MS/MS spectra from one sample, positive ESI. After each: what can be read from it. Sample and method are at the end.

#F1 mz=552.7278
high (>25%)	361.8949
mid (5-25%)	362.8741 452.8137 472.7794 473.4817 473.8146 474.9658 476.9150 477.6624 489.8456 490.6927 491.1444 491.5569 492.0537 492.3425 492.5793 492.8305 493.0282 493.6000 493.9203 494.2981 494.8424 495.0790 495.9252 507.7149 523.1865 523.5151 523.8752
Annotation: Likely inorganic or metal-containing ion. Confidence 0.65. RT 18.9 min.

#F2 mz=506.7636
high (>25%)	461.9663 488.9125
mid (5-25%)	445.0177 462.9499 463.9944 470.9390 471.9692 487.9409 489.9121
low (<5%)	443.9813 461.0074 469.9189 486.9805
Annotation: Likely inorganic or metal-containing ion. Confidence 0.65. RT 2.7 min.

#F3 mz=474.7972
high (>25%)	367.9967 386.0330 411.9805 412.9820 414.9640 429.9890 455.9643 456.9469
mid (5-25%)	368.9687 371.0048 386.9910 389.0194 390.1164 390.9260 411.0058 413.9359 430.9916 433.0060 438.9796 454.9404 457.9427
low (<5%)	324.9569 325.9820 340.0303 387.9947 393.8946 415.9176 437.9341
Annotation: Likely inorganic or metal-containing ion. Confidence 0.65. RT 2.4 min.

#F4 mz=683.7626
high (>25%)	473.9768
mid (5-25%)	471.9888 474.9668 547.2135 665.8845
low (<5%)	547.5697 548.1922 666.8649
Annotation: Likely inorganic or metal-containing ion. Confidence 0.65. RT 2.4 min.

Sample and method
Source: Fungi
MS platform: amaZon X
Preparation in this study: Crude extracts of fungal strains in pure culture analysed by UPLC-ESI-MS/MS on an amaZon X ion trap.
Sample: method: UPLC-ESI-MS/MS, amaZon X; setting: root endosphere isolate; material: crude extract of pure fungal culture
Data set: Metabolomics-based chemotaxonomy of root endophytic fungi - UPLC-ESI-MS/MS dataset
